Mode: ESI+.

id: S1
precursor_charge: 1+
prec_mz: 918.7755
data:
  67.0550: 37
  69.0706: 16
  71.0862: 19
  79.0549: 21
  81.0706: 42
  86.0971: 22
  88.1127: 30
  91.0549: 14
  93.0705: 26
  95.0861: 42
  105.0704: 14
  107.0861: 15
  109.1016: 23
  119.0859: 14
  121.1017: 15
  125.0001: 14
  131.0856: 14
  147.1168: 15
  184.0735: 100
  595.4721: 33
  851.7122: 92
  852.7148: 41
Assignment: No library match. No confident formula. Fragments with one fitting formula: 147.1168 C11H15+, 131.0856 C10H11+, 121.1017 C9H13+, 119.0859 C9H11+, 109.1016 C8H13+, 107.0861 C8H11+, 105.0704 C8H9+, 95.0861 C7H11+, 93.0705 C7H9+, 91.0549 C7H7+, 88.1127 C5H14N+, 86.0971 C5H12N+, 81.0706 C6H9+, 79.0549 C6H7+, 71.0862 C5H11+, 69.0706 C5H9+, 67.0550 C5H7+. Elutes at 11.2 min.

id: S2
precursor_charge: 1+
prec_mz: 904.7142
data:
  67.0550: 6  # C5H7+
  69.0707: 3
  71.0862: 4
  79.0547: 3
  81.0705: 9  # C6H9+
  83.0862: 4
  86.0970: 18  # C5H12N+
  88.1127: 19  # C5H14N+
  93.0704: 5  # C7H9+
  95.0861: 10  # C7H11+
  107.0859: 4  # C8H11+
  109.1014: 5  # C8H13+
  125.0000: 11  # C2H6O4P+
  184.0733: 100
  185.0768: 3
  277.2163: 5  # C18H29O2+
  367.3356: 3
  589.4830: 3
  591.4972: 4
  613.4837: 3
  631.4919: 3
  904.7143: 12  # precursor
Assignment: C54H99NO7P+; most likely C54H98NO7P as [M+H]+. No structure assigned. This scan alone may not settle the call. Elutes at 11.2 min.

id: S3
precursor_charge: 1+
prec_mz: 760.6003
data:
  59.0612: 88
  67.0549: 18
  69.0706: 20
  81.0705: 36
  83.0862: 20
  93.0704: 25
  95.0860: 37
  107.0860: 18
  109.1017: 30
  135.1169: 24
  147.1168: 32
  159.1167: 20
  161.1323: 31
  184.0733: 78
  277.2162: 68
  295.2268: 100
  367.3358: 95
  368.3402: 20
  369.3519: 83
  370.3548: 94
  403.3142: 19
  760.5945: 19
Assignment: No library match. No confident formula. Fragments with one fitting formula: 147.1168 C11H15+, 135.1169 C10H15+, 109.1017 C8H13+, 107.0860 C8H11+, 95.0860 C7H11+, 93.0704 C7H9+, 83.0862 C6H11+, 81.0705 C6H9+, 69.0706 C5H9+, 67.0549 C5H7+, 59.0612 C2H7N2+. Elutes at 11.2 min.

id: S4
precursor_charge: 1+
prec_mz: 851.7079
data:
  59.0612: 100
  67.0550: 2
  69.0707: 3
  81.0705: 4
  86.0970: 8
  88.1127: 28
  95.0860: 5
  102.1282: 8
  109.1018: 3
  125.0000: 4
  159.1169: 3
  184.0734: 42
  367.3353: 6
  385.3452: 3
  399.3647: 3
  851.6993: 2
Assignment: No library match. No confident formula. Fragments with one fitting formula: 102.1282 C6H16N+, 95.0860 C7H11+, 88.1127 C5H14N+, 86.0970 C5H12N+, 59.0612 C2H7N2+. Elutes at 11.2 min.

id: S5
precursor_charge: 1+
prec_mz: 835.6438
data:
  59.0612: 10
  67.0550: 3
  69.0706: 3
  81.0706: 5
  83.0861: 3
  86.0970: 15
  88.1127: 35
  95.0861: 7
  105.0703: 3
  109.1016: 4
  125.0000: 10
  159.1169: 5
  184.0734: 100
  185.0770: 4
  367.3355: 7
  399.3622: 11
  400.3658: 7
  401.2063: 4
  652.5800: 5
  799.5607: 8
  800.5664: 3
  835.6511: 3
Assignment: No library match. No confident formula. Fragments with one fitting formula: 95.0861 C7H11+, 88.1127 C5H14N+, 86.0970 C5H12N+, 81.0706 C6H9+, 59.0612 C2H7N2+. Elutes at 11.3 min.

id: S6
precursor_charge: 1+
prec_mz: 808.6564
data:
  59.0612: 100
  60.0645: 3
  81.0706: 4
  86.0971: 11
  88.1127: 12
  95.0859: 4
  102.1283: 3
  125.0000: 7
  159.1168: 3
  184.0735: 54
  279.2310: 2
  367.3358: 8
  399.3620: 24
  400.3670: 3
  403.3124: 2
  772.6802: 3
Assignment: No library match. No confident formula. Fragments with one fitting formula: 88.1127 C5H14N+, 86.0971 C5H12N+, 59.0612 C2H7N2+. Elutes at 11.3 min.

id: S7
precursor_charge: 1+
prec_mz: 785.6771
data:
  59.0612: 100  # C2H7N2+
  74.0972: 3
  81.0704: 3
  86.0969: 2
  88.1127: 58  # C5H14N+
  89.1159: 4
  95.0858: 3
  184.0734: 14
  351.2504: 5
  367.3355: 4
  369.3503: 4
  399.3622: 3
  749.6063: 6
  750.6089: 3
Assignment: Ion formula probably C49H89N2O5+. This ion alone may not settle the call. Elutes at 11.3 min.

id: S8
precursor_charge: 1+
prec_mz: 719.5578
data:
  59.0612: 18
  69.0705: 5  # C5H9+
  81.0706: 12  # C6H9+
  83.0861: 7  # C6H11+
  93.0705: 6  # C7H9+
  95.0860: 14  # C7H11+
  105.0704: 7  # C8H9+
  109.1017: 10  # C8H13+
  121.1014: 5  # C9H13+
  133.1012: 6  # C10H13+
  135.1172: 8  # C10H15+
  145.1012: 6  # C11H13+
  147.1169: 13  # C11H15+
  159.1170: 10  # C12H15+
  161.1321: 8  # C12H17+
  221.1147: 25  # C11H18NaO3+
  335.2176: 7
  367.3358: 12
  369.3514: 15
  385.3465: 13
  589.4589: 12  # C38H62NaO3+ (loss of C7H14O2)
  719.5576: 100  # precursor
Assignment: Ion formula probably C45H76NaO5+. This ion alone may not settle the call. Elutes at 11.3 min.

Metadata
Organism: Homo sapiens
Study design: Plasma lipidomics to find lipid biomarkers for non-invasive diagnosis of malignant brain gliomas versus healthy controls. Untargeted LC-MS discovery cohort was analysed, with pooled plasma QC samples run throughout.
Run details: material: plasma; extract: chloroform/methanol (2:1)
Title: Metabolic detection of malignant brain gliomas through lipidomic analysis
